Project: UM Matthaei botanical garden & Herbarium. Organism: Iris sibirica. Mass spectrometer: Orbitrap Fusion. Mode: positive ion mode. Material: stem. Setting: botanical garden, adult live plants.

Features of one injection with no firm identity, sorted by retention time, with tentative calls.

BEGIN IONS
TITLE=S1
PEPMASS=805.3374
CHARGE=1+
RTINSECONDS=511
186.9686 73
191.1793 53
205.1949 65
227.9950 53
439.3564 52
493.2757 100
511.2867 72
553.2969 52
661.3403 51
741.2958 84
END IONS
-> Formula: undetermined. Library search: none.

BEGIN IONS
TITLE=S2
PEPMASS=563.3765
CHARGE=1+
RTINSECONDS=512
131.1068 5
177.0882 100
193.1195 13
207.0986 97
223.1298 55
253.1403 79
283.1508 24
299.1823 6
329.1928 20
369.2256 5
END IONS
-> Ranked ion formulas (unconfirmed): C27H56NaO10+ 0.54. The first would be C27H56O10 as [M+Na]+. Assuming C27H56NaO10+: assigned ions: 329.1928 C15H30NaO6+, 299.1823 C14H28NaO5+, 131.1068 C7H15O2+. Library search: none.

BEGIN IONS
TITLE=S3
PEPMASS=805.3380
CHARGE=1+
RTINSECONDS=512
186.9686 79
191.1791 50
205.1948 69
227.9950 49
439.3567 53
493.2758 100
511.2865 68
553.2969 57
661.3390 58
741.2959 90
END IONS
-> Formula: undetermined. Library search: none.

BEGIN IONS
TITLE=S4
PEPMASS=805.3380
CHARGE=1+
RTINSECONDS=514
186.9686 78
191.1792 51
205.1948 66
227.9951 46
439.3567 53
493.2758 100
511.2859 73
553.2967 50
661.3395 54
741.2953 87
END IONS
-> Formula: undetermined. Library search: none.

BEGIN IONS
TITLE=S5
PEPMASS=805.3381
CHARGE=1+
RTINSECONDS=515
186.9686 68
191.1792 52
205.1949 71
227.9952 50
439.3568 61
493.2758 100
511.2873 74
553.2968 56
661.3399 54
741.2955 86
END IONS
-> Formula: undetermined. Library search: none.

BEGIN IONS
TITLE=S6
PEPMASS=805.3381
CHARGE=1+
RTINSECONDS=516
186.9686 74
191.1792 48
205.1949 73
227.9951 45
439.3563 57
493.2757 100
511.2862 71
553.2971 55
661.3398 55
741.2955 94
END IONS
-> Formula: undetermined. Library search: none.

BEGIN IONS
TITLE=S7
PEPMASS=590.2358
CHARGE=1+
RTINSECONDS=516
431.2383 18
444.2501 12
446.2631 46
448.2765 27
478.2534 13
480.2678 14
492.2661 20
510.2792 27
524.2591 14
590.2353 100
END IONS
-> Neutral losses: SO3 to 510.2792. Formula: undetermined. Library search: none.

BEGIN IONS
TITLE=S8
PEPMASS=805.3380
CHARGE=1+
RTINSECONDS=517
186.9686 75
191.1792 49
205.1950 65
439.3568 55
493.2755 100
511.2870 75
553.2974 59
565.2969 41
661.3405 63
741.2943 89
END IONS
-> Formula: undetermined. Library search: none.

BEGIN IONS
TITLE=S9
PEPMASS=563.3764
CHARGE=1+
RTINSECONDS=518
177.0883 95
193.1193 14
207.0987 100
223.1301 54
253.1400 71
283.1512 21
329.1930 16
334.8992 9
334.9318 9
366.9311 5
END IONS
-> Ranked ion formulas (unconfirmed): C27H56NaO10+ 0.58. The first would be C27H56O10 as [M+Na]+. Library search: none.

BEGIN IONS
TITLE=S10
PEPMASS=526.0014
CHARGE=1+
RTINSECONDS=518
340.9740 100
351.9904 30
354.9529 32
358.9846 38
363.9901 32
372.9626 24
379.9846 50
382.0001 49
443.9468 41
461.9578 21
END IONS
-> Reads as inorganic or metal-containing ion.

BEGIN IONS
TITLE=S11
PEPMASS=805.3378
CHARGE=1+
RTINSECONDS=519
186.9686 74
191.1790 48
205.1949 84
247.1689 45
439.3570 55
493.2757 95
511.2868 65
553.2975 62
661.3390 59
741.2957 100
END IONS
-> Formula: undetermined. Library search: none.

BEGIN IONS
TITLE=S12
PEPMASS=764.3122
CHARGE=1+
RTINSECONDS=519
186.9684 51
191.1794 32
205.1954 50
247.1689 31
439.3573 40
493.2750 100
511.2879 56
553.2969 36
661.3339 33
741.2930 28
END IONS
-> Formula: undetermined. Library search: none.

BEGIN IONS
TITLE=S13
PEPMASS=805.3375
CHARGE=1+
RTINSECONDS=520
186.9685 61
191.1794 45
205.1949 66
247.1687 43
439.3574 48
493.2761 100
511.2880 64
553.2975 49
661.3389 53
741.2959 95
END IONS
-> Formula: undetermined. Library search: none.

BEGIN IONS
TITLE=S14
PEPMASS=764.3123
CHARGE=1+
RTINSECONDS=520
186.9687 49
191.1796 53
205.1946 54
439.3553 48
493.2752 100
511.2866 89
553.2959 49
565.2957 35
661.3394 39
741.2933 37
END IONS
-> Formula: undetermined. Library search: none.

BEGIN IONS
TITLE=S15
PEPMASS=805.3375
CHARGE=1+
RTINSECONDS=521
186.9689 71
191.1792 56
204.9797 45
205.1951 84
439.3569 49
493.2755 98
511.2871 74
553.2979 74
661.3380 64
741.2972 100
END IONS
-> Formula: undetermined. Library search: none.

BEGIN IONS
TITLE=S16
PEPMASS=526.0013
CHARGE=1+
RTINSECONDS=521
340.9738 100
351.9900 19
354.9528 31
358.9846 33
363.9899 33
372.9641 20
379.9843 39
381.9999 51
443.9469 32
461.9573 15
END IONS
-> Reads as inorganic or metal-containing ion.
